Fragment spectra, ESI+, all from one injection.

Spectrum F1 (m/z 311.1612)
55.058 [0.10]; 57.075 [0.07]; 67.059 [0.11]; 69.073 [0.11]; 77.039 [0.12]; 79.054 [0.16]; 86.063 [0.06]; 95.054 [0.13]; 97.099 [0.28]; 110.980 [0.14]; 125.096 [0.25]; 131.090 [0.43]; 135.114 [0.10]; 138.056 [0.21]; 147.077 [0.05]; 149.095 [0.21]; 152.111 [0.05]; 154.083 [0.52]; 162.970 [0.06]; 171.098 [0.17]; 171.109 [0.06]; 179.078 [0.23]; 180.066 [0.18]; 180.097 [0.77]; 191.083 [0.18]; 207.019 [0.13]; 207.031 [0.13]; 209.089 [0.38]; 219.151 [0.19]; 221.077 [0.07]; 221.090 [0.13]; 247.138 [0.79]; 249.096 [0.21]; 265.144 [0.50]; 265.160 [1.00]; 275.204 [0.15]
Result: Small ions: 138.056 C7H8NO2+, 77.039 C6H5+. Formula: undetermined. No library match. Retention time: 15.4 min.

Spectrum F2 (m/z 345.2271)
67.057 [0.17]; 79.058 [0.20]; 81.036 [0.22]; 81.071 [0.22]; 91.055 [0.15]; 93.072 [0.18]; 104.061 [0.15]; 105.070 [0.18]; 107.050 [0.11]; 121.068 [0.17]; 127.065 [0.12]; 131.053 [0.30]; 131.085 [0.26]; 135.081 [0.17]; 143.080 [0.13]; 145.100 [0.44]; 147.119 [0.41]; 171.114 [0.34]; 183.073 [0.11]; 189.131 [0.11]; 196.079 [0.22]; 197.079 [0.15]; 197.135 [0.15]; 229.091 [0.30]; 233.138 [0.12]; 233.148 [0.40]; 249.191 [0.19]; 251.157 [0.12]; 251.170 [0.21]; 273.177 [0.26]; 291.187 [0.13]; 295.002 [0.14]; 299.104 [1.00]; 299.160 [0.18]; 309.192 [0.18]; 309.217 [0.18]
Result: Small ions: 107.050 C7H7O+, 105.070 C8H9+, 91.055 C7H7+. Commonly read as 91.055 (benzyl or tropylium), though other structures fit. Formula: undetermined. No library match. Retention time: 15.4 min.

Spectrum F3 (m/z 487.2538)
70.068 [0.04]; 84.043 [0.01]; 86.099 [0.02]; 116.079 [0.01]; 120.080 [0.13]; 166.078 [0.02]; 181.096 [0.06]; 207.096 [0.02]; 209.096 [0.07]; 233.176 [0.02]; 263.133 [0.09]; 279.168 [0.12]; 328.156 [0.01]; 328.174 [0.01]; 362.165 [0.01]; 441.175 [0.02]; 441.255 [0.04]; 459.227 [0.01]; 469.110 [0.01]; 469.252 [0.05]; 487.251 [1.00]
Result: C25H35N4O6+; most likely C25H34N4O6 as [M+H]+. No structure assigned. Likely class: Polypeptides. This scan alone may not settle the call. Retention time: 15.4 min.
Ranked candidates for C25H34N4O6 [M+H]+: CCC(C)C(NC(=O)C1CCC(=O)N1)C(=O)NC(Cc1ccccc1)C(=O)N1CCCC1C(=O)O (in silico), p=0.12; other, p=0.88

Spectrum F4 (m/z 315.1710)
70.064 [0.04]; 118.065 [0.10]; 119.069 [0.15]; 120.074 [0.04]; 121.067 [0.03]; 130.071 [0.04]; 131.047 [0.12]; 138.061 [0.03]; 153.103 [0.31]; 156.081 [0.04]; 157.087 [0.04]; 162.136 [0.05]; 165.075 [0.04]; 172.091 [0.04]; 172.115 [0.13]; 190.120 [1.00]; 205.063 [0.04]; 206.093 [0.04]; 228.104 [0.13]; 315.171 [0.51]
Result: Small ions: 119.069 C5H11O3+, 118.065 C8H8N+. Formula: undetermined. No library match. Retention time: 15.4 min.

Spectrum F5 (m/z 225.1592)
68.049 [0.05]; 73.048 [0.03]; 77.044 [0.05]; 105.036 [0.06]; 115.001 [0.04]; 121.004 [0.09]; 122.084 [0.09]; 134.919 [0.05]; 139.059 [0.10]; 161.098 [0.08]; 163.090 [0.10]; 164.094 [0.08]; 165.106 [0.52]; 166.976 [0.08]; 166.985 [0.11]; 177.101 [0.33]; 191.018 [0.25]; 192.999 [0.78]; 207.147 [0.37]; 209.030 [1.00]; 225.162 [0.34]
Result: C12H21N2O2+; most likely C12H20N2O2 as [M+H]+. No structure assigned. Some main peaks are unassigned, so the spectrum may be mixed. Retention time: 15.4 min.

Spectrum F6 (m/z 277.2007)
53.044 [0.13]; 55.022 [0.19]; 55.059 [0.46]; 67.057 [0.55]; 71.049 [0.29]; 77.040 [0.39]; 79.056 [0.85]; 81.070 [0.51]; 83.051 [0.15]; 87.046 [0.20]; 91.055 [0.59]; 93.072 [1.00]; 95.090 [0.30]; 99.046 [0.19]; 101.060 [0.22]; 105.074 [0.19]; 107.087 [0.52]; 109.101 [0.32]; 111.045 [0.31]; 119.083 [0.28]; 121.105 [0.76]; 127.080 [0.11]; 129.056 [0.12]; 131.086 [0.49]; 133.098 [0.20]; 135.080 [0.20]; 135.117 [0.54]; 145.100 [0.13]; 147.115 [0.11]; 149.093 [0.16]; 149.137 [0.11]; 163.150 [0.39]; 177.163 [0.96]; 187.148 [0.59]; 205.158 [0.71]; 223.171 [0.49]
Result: Small ions: 135.117 C10H15+, 131.086 C10H11+, 91.055 C7H7+. Commonly read as 91.055 (benzyl or tropylium), though other structures fit. Formula: undetermined. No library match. Retention time: 15.5 min.

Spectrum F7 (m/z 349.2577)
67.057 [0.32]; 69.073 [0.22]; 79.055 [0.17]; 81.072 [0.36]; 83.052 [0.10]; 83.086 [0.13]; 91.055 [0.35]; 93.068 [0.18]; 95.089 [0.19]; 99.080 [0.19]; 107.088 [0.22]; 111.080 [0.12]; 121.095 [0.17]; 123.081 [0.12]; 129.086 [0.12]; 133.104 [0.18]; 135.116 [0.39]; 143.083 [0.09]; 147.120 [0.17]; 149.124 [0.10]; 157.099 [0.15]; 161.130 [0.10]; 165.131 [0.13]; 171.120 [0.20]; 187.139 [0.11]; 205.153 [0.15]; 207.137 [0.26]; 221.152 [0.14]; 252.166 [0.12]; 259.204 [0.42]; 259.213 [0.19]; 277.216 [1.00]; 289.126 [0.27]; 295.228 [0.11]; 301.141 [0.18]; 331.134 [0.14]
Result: Assigned ions: 277.216 C18H29O2+, 135.116 C10H15+, 91.055 C7H7+. Best ion formula, uncertain: C18H37O6+. Retention time: 15.5 min.

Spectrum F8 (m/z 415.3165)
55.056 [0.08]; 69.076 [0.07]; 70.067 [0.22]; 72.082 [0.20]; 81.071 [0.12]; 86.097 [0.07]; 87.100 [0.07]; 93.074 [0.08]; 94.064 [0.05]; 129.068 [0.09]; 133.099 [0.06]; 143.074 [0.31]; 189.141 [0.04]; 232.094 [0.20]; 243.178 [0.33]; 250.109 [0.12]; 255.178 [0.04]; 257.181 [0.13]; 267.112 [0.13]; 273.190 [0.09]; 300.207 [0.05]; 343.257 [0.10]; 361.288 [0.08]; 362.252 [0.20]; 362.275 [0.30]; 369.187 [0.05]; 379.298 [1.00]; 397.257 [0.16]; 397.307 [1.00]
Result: Mass differences fit H2O to 397.307, 2 H2O to 379.298. Small ions: 86.097 C5H12N+, 72.082 C4H10N+. Formula: undetermined. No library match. Retention time: 15.5 min.

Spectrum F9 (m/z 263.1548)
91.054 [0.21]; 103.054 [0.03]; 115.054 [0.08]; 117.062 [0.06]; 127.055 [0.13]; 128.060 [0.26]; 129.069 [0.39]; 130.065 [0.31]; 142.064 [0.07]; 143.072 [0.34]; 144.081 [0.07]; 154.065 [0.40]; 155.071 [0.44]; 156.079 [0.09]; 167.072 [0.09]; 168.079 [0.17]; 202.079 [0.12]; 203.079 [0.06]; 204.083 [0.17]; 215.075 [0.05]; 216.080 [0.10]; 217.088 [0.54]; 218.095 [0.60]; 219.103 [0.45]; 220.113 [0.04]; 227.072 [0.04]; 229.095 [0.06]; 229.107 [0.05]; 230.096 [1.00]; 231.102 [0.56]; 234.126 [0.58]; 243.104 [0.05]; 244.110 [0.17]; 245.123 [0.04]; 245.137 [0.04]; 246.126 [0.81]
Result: Mass differences fit C3H9N to 204.083. C18H19N2+; most likely C18H18N2 as [M+H]+. No structure assigned. Retention time: 15.5 min.

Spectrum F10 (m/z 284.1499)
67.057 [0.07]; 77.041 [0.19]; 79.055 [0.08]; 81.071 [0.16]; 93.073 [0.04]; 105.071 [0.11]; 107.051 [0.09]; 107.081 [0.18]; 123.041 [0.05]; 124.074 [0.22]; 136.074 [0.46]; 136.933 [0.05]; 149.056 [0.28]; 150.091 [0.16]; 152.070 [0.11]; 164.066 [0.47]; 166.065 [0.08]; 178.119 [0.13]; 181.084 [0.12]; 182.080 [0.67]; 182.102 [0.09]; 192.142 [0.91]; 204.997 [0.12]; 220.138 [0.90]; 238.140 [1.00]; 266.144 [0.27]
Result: Mass differences fit C8H13NO5 to 81.071. Best ion formula, uncertain: C14H22NO5+. This spectrum alone may not be enough to confirm it. Some main peaks are unassigned, so the spectrum may be mixed. Retention time: 15.5 min.

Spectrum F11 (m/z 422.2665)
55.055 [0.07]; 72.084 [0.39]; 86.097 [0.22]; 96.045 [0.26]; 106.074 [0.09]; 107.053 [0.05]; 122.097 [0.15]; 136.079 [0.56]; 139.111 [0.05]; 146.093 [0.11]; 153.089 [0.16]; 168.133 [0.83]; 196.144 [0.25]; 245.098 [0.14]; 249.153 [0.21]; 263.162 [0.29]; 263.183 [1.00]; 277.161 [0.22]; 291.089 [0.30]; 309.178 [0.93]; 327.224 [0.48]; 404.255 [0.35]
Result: Mass differences fit H2O to 404.255. Small ions: 122.097 C8H12N+, 86.097 C5H12N+, 55.055 C4H7+. Commonly read as 86.097 (leucine or isoleucine immonium), though other structures fit. Formula: undetermined. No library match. Retention time: 15.5 min.

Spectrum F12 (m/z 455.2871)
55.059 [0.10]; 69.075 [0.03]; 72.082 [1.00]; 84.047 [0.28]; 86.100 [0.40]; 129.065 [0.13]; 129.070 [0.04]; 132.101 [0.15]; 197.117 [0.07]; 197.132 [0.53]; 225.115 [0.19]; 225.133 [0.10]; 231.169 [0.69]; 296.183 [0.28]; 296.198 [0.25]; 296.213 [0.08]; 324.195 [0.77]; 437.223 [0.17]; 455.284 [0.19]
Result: C22H39N4O6+; most likely C22H38N4O6 as [M+H]+. No structure assigned. Retention time: 15.5 min.

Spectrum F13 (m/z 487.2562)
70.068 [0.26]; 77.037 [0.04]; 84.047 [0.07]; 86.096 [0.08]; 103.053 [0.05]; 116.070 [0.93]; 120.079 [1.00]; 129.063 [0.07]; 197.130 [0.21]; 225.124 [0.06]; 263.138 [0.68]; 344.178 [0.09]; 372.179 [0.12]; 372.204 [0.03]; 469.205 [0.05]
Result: Small ions: 116.070 C5H10NO2+, 86.096 C5H12N+. Formula: undetermined. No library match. Retention time: 15.5 min.

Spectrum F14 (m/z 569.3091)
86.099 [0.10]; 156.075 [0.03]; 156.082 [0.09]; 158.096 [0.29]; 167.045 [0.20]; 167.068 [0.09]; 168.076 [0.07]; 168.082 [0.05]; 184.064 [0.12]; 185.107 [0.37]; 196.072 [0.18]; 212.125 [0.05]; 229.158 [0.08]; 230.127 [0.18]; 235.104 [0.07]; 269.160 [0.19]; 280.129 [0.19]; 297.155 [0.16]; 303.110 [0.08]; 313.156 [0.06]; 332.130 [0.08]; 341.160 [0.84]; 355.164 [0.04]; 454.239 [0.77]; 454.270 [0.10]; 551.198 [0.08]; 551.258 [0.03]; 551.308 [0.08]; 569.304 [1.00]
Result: C29H41N6O6+; most likely C29H40N6O6 as [M+H]+. No structure assigned. This scan alone may not settle the call. Retention time: 15.6 min.

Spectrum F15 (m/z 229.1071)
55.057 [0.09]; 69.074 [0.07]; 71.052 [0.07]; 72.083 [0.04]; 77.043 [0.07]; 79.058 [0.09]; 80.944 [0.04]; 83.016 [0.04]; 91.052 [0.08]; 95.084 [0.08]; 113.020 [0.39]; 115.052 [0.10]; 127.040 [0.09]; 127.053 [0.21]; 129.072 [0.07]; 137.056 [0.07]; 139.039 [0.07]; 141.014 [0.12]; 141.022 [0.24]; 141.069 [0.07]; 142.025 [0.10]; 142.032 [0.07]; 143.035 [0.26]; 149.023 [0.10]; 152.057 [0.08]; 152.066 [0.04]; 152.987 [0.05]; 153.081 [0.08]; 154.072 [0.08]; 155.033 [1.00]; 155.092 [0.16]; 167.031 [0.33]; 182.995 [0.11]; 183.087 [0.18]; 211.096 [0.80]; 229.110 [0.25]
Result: Mass differences fit H2O to 211.096. Best ion formula, uncertain: C11H17O5+. Retention time: 15.6 min.

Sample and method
Source given for the study: vinegar
Acquired on: Agilent 5977B,  TripleTOF5600
Material: commercial vinegar
Dataset: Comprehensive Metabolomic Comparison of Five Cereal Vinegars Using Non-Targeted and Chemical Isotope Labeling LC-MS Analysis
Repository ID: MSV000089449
